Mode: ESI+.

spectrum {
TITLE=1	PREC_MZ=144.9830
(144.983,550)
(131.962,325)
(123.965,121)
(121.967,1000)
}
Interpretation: Ion formula probably C5H2N2NaS+. A better scan would help confirm this. Much of the strong signal is not assigned to this ion. It comes off at 10.9 min.

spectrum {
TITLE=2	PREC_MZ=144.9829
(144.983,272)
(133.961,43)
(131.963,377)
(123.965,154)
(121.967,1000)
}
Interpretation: Ion formula probably C5H2N2NaS+. A better scan would help confirm this. Much of the strong signal is not assigned to this ion. It comes off at 10.8 min.

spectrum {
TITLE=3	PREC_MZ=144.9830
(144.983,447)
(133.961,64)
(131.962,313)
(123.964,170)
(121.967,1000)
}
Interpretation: Ion formula probably C5H2N2NaS+. A better scan would help confirm this. Much of the strong signal is not assigned to this ion. It comes off at 10.7 min.

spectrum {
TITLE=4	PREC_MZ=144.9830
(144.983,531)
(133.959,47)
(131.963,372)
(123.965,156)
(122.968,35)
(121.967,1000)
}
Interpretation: Ion formula probably C5H2N2NaS+. A better scan would help confirm this. Much of the strong signal is not assigned to this ion. It comes off at 10.9 min.

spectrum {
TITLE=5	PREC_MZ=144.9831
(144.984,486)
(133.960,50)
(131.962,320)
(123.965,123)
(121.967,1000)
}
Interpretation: Ion formula probably C5H2N2NaS+. A better scan would help confirm this. Much of the strong signal is not assigned to this ion. It comes off at 10.9 min.

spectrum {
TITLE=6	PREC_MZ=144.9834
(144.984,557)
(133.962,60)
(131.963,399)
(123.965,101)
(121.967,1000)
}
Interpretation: Ion formula probably C5H2N2NaS+. A better scan would help confirm this. Much of the strong signal is not assigned to this ion. It comes off at 10.8 min.

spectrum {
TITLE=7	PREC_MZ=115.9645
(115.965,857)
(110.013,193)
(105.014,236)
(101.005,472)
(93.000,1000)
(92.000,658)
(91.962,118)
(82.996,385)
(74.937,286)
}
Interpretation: Reads as inorganic or metal-containing ion. A better scan would help confirm this. It comes off at 10.7 min.

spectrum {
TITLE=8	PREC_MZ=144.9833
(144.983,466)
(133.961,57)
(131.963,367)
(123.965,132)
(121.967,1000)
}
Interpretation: Ion formula probably C5H2N2NaS+. A better scan would help confirm this. Much of the strong signal is not assigned to this ion. It comes off at 10.8 min.

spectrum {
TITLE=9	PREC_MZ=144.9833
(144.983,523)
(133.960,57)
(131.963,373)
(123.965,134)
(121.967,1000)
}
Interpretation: Ion formula probably C5H2N2NaS+. A better scan would help confirm this. Much of the strong signal is not assigned to this ion. It comes off at 10.7 min.

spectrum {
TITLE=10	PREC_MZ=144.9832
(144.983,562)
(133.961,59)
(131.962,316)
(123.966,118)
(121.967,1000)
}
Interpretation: Ion formula C5H2N2NaS+; adduct and structure open. A better scan would help confirm this. Much of the strong signal is not assigned to this ion. It comes off at 11.0 min.

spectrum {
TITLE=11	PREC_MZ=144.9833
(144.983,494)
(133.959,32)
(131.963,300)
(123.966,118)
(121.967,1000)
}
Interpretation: Ion formula probably C5H2N2NaS+. A better scan would help confirm this. Much of the strong signal is not assigned to this ion. It comes off at 10.9 min.

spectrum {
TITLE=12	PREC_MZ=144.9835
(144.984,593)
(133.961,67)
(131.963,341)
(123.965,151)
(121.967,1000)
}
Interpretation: Ion formula probably C5H2N2NaS+. A better scan would help confirm this. Much of the strong signal is not assigned to this ion. It comes off at 10.8 min.

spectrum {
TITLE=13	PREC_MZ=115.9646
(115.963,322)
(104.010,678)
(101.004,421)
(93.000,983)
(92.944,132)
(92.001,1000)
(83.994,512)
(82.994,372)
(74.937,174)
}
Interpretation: Reads as inorganic or metal-containing ion. A better scan would help confirm this. It comes off at 10.7 min.

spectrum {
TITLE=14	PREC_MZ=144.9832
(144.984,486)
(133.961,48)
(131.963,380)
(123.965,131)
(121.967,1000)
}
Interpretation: Ion formula probably C5H2N2NaS+. A better scan would help confirm this. Much of the strong signal is not assigned to this ion. It comes off at 10.9 min.

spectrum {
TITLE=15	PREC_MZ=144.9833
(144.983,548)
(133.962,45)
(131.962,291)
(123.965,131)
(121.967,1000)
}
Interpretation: Ion formula probably C5H2N2NaS+. A better scan would help confirm this. Much of the strong signal is not assigned to this ion. It comes off at 10.8 min.

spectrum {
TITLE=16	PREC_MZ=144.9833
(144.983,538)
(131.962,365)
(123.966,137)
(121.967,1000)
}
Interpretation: Ion formula probably C5H2N2NaS+. A better scan would help confirm this. Much of the strong signal is not assigned to this ion. It comes off at 10.7 min.

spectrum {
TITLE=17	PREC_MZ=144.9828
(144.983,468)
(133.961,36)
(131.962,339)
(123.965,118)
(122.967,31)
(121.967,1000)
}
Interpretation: Ion formula probably C5H2N2NaS+. A better scan would help confirm this. Much of the strong signal is not assigned to this ion. It comes off at 10.9 min.

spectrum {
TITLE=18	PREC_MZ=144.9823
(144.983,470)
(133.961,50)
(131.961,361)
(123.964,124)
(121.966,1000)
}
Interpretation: Reads as inorganic or metal-containing ion. It comes off at 10.8 min.

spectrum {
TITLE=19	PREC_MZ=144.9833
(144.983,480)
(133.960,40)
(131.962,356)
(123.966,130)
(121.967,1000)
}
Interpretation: Ion formula probably C5H2N2NaS+. A better scan would help confirm this. Much of the strong signal is not assigned to this ion. It comes off at 10.7 min.

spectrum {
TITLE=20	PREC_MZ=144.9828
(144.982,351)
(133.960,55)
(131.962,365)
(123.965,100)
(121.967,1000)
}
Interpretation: Ion formula probably C5H2N2NaS+. A better scan would help confirm this. Much of the strong signal is not assigned to this ion. It comes off at 10.8 min.

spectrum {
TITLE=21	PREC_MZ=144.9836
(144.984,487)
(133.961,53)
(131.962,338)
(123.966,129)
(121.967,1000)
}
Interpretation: Ion formula probably C5H2N2NaS+. A better scan would help confirm this. Much of the strong signal is not assigned to this ion. It comes off at 10.7 min.

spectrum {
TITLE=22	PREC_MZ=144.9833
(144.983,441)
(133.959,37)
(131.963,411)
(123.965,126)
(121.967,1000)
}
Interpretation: Ion formula probably C5H2N2NaS+. A better scan would help confirm this. Much of the strong signal is not assigned to this ion. It comes off at 10.9 min.

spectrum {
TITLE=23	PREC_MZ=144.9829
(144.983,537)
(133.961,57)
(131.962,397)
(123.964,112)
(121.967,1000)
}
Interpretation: Ion formula probably C5H2N2NaS+. A better scan would help confirm this. Much of the strong signal is not assigned to this ion. It comes off at 10.9 min.

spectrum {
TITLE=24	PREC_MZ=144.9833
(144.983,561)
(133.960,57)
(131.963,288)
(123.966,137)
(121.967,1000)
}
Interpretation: Ion formula probably C5H2N2NaS+. A better scan would help confirm this. Much of the strong signal is not assigned to this ion. It comes off at 10.8 min.

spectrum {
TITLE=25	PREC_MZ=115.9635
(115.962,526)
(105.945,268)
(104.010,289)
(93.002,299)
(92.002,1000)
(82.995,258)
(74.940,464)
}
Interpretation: Reads as inorganic or metal-containing ion. A better scan would help confirm this. It comes off at 10.7 min.

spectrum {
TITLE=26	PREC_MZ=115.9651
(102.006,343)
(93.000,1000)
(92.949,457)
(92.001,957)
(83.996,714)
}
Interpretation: Reads as inorganic or metal-containing ion. A better scan would help confirm this. It comes off at 10.9 min.

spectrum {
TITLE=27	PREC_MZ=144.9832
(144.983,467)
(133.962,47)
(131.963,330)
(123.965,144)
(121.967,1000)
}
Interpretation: Ion formula probably C5H2N2NaS+. A better scan would help confirm this. Much of the strong signal is not assigned to this ion. It comes off at 10.8 min.

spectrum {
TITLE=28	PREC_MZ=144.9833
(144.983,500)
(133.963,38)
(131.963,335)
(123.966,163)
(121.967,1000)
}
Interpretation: Ion formula probably C5H2N2NaS+. A better scan would help confirm this. Much of the strong signal is not assigned to this ion. It comes off at 10.7 min.

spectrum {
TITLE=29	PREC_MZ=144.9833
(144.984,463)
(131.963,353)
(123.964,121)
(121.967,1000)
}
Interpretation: Ion formula probably C5H2N2NaS+. A better scan would help confirm this. Much of the strong signal is not assigned to this ion. It comes off at 10.7 min.

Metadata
Acquired on: maXis 4G
This injection: run type: pooled QC
Dataset: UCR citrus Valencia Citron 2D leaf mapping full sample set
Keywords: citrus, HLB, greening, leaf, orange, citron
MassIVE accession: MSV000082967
